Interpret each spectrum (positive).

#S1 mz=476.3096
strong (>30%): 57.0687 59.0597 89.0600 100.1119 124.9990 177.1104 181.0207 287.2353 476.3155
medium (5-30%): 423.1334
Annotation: Small ions: 100.1119 C6H14N+, 89.0600 C4H9O2+, 59.0597 C2H7N2+, 57.0687 C4H9+. Possible markers: 89.0600 (polyethylene glycol unit). No confident formula. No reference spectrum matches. Eluted at 12.8 min.

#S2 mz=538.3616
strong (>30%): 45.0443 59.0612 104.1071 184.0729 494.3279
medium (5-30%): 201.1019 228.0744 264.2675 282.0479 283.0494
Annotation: Small ions: 104.1071 C5H14NO+, 59.0612 C2H7N2+. Possible markers: 104.1071 (choline). No confident formula. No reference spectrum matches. Eluted at 12.8 min.

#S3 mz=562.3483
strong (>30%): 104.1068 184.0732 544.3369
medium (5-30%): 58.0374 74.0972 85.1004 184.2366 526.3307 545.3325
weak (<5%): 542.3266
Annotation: Precursor loses H2O to 544.3369. Candidate ion formulas, none certain: C28H53NO8P+ (65% of fragment height); C30H48N3O7+ (61% of fragment height); C33H49NNaO5+ (65% of fragment height). The first would be C28H52NO8P as [M+H]+. Under C28H53NO8P+: fragment formulas: 544.3369 C28H51NO7P+, 526.3307 C28H49NO6P+, 184.0732 C5H15NO4P+, 104.1068 C5H14NO+, 85.1004 C6H13+, 74.0972 C4H12N+. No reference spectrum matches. Eluted at 14.0 min.

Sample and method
Organism or sample type: Homo sapiens
Acquired on: 6545 Q-TOF LC/MS
Dose: 10 uL injection
Dataset: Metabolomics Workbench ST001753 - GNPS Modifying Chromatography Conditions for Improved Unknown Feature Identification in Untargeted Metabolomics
